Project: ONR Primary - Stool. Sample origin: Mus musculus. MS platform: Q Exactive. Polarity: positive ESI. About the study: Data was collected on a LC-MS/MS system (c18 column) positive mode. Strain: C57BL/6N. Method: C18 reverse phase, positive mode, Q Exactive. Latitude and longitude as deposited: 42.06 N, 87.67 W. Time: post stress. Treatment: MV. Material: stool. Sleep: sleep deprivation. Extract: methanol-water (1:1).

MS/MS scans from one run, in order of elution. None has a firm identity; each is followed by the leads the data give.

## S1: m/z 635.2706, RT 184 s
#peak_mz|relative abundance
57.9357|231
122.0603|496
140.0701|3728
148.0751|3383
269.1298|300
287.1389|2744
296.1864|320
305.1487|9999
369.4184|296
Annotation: Tentative composition C31H41N2O12+. What was isolated is the M+2 isotope of that ion. Confidence 0.79.

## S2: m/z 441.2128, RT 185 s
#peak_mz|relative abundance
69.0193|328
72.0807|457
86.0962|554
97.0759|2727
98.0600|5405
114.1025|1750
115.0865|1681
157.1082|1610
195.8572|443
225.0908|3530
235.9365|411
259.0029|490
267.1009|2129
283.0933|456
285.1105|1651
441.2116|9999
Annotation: C23H29N4O5+; most likely C23H28N4O5 as [M+H]+. No structure assigned. Confidence 0.74.
Possible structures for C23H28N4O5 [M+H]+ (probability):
  N=C(N)NCCCCNC(=O)C1c2cc(CCC(=O)O)ccc2OC1c1ccc(O)cc1 (in silico) 13%
  N=C(N)NCCCCNC(=O)C1C(c2ccc(O)cc2)C(C(=O)O)C1c1ccc(O)cc1 (in silico) 3%
  not listed 84%
Peaks:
  m/z 72.0807 C4H10N+
  m/z 86.0962 C5H12N+
  m/z 97.0759 C5H9N2+
  m/z 98.0600 C5H8NO+
  m/z 114.1025 C5H12N3+
  m/z 115.0865 C5H11N2O+
  m/z 157.1082 C6H13N4O+
  m/z 225.0908 C15H13O2+
  m/z 267.1009 C17H15O3+
  m/z 285.1105 C15H15N3O3+•
  m/z 441.2116 precursor

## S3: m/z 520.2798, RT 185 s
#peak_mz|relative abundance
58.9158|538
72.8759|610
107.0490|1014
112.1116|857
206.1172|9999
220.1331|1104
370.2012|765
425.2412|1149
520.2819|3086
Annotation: Tentative composition C30H38N3O5+. A better scan would help confirm this. Confidence 0.84.
Peaks:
  m/z 107.0490 C7H7O+
  m/z 112.1116 C7H14N+
  m/z 206.1172 C12H16NO2+
  m/z 220.1331 C13H18NO2+
  m/z 370.2012 C22H28NO4+
  m/z 425.2412 C25H33N2O4+ (C5H5NO lost)
  m/z 520.2819 precursor

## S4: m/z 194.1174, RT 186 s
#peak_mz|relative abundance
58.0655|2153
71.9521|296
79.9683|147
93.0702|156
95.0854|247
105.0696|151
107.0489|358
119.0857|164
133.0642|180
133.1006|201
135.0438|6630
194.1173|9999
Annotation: Tentatively (4-carboxyphenyl)methyl-trimethylazanium, C[N+](C)(C)Cc1ccc(C(=O)O)cc1 or a related isomer (C11H16NO2, [M]+). Confidence 0.52.
Possible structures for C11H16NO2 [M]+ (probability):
  (4-carboxyphenyl)methyl-trimethylazanium, C[N+](C)(C)Cc1ccc(C(=O)O)cc1 49%
  (3-carboxyphenyl)methyl-trimethylazanium, C[N+](C)(C)Cc1cccc(C(=O)O)c1 6%
  not listed 45%
Peaks:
  m/z 58.0655 C3H8N+
  m/z 107.0489 C7H7O+ (C4H9NO lost)
  m/z 135.0438 C8H7O2+ (C3H9N lost)
  m/z 194.1173 precursor

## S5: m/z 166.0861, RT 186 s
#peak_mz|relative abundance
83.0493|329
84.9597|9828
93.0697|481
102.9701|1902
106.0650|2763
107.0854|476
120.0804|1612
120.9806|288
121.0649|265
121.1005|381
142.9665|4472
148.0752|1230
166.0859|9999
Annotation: The ion is C9H12NO2+. Some main peaks are unassigned, so the spectrum may be mixed.

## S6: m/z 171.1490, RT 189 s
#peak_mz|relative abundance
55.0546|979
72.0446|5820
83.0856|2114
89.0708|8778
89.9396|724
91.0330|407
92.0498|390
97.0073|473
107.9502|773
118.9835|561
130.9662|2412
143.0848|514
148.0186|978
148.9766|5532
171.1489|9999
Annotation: Tentatively 3-Cyclohexyl-1,1-dimethylurea, CN(C)C(=O)NC1CCCCC1 (C9H18N2O, [M+H]+). Confidence 0.59.
Possible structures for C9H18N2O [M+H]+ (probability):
  3-Cyclohexyl-1,1-dimethylurea, CN(C)C(=O)NC1CCCCC1 59%
  not listed 41%
Peaks:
  m/z 55.0546 C4H7+
  m/z 72.0446 C3H6NO+ (C6H13N lost)
  m/z 83.0856 C6H11+ (C3H8N2O lost)
  m/z 89.0708 C3H9N2O+ (C6H10 lost)
  m/z 92.0498 C6H6N+ (C3H13NO lost)
  m/z 171.1489 precursor

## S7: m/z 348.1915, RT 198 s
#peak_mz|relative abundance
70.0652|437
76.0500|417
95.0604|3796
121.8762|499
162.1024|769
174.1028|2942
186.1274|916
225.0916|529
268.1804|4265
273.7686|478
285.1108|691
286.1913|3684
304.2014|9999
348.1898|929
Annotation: Formula candidates: C18H26N3O4+, score 0.78. The first would be C18H25N3O4 as [M+H]+. Assuming C18H26N3O4+: fragment formulas: 304.2014 C17H26N3O2+, 286.1913 C17H24N3O+, 268.1804 C17H22N3+, 225.0916 C15H13O2+, 186.1274 C13H16N+, 174.1028 C10H12N3+, 162.1024 C9H12N3+, 95.0604 C5H7N2+, 70.0652 C4H8N+. Precursor loses CO2 to 304.2014.

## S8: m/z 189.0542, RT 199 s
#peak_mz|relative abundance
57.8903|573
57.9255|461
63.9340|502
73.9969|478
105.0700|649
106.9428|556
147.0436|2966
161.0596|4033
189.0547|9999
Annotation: C11H9O3+; most likely C11H8O3 as [M+H]+. No structure assigned. Confidence 0.70.
Possible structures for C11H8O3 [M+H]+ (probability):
  7-methoxynaphthalene-1,2-dione, COc1ccc2c(c1)C(=O)C(=O)C=C2 9%
  Omphalone, Cc1coc(C2=CC(=O)C=CC2=O)c1 5%
  (1-oxoinden-2-yl) acetate, CC(=O)OC1=Cc2ccccc2C1=O 4%
  not listed 82%
Peaks:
  m/z 105.0700 C8H9+ (C3O3 lost)
  m/z 147.0436 C9H7O2+ (C2H2O lost)
  m/z 161.0596 C10H9O2+ (CO lost)
  m/z 189.0547 precursor

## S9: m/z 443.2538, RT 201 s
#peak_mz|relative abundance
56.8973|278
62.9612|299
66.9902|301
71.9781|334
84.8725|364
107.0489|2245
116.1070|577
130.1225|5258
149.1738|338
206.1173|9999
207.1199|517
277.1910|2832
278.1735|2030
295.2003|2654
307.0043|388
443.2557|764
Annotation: C25H35N2O5+; most likely C25H34N2O5 as [M+H]+. No structure assigned. Confidence 0.80.
Possible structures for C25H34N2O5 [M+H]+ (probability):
  O=C(CCc1ccc(O)cc1)NCCCN(CCCCO)C(=O)CCc1ccc(O)cc1 (in silico) 18%
  not listed 82%
Peaks:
  m/z 107.0489 C7H7O+
  m/z 116.1070 C6H14NO+
  m/z 130.1225 C7H16NO+
  m/z 206.1173 C12H16NO2+
  m/z 277.1910 C16H25N2O2+
  m/z 278.1735 C16H24NO3+
  m/z 295.2003 C16H27N2O3+
  m/z 443.2557 precursor

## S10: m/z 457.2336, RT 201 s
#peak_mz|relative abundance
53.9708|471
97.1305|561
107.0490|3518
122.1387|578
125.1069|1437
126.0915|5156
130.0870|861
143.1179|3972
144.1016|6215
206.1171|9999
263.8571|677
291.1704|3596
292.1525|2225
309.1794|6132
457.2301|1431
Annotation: Tentative composition C25H33N2O6+. Confidence 0.50.
Possible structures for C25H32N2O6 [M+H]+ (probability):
  O=C(O)CCCN(CCCNC(=O)CCc1ccc(O)cc1)C(=O)CCc1ccc(O)cc1 (in silico) 12%
  not listed 88%
Peaks:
  m/z 107.0490 C7H7O+
  m/z 125.1069 C7H13N2+
  m/z 126.0915 C7H12NO+
  m/z 130.0870 C6H12NO2+
  m/z 143.1179 C7H15N2O+
  m/z 144.1016 C7H14NO2+
  m/z 206.1171 C12H16NO2+
  m/z 291.1704 C16H23N2O3+
  m/z 309.1794 C16H25N2O4+
  m/z 457.2301 precursor

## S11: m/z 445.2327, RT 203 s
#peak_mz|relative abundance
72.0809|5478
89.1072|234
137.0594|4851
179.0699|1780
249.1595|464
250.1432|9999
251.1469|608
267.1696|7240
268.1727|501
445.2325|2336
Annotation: Tentatively JBIR-94, COc1cc(CCC(=O)NCCCCNC(=O)CCc2ccc(O)c(OC)c2)ccc1O (C24H32N2O6, [M+H]+). Class: Phenols. Confidence 0.70.
Possible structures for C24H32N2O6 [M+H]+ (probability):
  JBIR-94, COc1cc(CCC(=O)NCCCCNC(=O)CCc2ccc(O)c(OC)c2)ccc1O 70%
  not listed 30%
Peaks:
  m/z 72.0809 C4H10N+
  m/z 137.0594 C8H9O2+
  m/z 179.0699 C10H11O3+
  m/z 249.1595 C14H21N2O2+
  m/z 250.1432 C14H20NO3+
  m/z 267.1696 C14H23N2O3+
  m/z 445.2325 precursor

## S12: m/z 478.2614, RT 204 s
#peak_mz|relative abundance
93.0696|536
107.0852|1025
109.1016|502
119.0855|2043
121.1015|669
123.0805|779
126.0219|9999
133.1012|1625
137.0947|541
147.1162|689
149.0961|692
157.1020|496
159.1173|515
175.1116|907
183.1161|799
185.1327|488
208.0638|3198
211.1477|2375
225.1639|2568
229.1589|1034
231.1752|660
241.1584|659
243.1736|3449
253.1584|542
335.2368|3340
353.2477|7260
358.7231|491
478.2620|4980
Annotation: C26H40NO5S+; most likely C26H43NO7S as [M+H-2H2O]+. No structure assigned. Class: Steroids and steroid derivatives. Confidence 0.73.
Possible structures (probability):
  CC(CCC(=O)NCCS(=O)(=O)O)C1CCC2C3C=CC4CC(=O)CCC4(C)C3CC(O)C12C as [M+H-H2O]+ (in silico) 7%
  CC(CCC(=O)NCCS(=O)(=O)O)C1CCC2=C3CCC4CC(=O)CCC4(C)C3C=CC21C as [M+H]+ (in silico) 4%
  not listed 89%
Peaks:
  m/z 93.0696 C7H9+
  m/z 107.0852 C8H11+
  m/z 109.1016 C8H13+
  m/z 119.0855 C9H11+
  m/z 121.1015 C9H13+
  m/z 123.0805 C8H11O+
  m/z 126.0219 C2H8NO3S+
  m/z 133.1012 C10H13+
  m/z 147.1162 C11H15+
  m/z 149.0961 C10H13O+
  m/z 157.1020 C12H13+
  m/z 159.1173 C12H15+
  m/z 175.1116 C12H15O+
  m/z 183.1161 C14H15+
  m/z 185.1327 C14H17+
  m/z 208.0638 C7H14NO4S+
  m/z 211.1477 C16H19+
  m/z 225.1639 C17H21+
  m/z 229.1589 C16H21O+
  m/z 241.1584 C17H21O+
  m/z 243.1736 C17H23O+
  m/z 253.1584 C18H21O+
  m/z 335.2368 C24H31O+
  m/z 353.2477 C24H33O2+
  m/z 478.2620 precursor

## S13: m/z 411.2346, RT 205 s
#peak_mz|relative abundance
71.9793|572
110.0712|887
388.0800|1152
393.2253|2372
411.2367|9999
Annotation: Tentative composition C20H36NaO7+. A better scan would help confirm this.

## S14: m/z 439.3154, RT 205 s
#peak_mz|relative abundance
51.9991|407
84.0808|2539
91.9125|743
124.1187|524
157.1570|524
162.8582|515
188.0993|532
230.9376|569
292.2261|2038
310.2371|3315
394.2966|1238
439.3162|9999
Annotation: Tentative composition C24H43N2O5+. A better scan would help confirm this. Confidence 0.72.
Peaks:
  m/z 84.0808 C5H10N+
  m/z 292.2261 C18H30NO2+
  m/z 310.2371 C18H32NO3+
  m/z 394.2966 C23H40NO4+ (CH3NO lost)
  m/z 439.3162 precursor

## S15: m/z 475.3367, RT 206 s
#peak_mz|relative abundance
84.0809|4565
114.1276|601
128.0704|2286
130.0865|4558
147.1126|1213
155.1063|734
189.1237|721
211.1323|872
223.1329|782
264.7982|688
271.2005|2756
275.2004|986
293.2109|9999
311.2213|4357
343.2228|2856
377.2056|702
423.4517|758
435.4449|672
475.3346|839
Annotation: Tentative composition C24H47N2O7+. Confidence 0.59.
Peaks:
  m/z 84.0809 C5H10N+
  m/z 114.1276 C7H16N+
  m/z 128.0704 C6H10NO2+
  m/z 130.0865 C6H12NO2+
  m/z 147.1126 C6H15N2O2+
  m/z 155.1063 C9H15O2+
  m/z 189.1237 C8H17N2O3+
  m/z 211.1323 C12H19O3+
  m/z 223.1329 C13H19O3+
  m/z 271.2005 C14H27N2O3+
  m/z 311.2213 C18H31O4+
  m/z 343.2228 C17H31N2O5+
  m/z 475.3346 precursor

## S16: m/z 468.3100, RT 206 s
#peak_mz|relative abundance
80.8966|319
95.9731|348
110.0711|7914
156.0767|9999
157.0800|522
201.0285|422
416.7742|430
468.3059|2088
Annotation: By mass alone: 156.0767 C6H10N3O2+, 110.0711 C5H8N3+.

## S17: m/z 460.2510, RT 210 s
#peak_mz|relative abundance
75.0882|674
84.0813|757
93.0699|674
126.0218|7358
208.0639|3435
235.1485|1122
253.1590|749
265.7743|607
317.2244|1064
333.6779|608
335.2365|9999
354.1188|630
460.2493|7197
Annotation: Tentative composition C26H38NO4S+. Confidence 0.52.
Possible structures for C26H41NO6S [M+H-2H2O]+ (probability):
  CC(CCC(=O)NCCS(=O)(=O)O)C1CCC2C3C(=O)CC4CC(O)CCC4(C)C3C=CC12C (in silico) 12%
  not listed 88%
Peaks:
  m/z 84.0813 C5H10N+
  m/z 93.0699 C7H9+
  m/z 126.0218 C2H8NO3S+
  m/z 208.0639 C7H14NO4S+
  m/z 235.1485 C18H19+
  m/z 253.1590 C18H21O+
  m/z 335.2365 C24H31O+
  m/z 460.2493 precursor

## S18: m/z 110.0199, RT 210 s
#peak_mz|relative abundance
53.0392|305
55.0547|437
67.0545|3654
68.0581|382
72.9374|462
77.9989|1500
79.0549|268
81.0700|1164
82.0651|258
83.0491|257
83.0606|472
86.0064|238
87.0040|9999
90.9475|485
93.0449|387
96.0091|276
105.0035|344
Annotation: No annotation.

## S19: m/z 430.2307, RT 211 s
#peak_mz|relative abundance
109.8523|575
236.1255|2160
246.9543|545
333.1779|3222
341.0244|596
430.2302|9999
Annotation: Tentative composition C21H33N3NaO5+. Confidence 0.90.
Peaks:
  m/z 236.1255 C11H19NNaO3+
  m/z 333.1779 C16H26N2NaO4+ (C5H7NO lost)
  m/z 430.2302 precursor
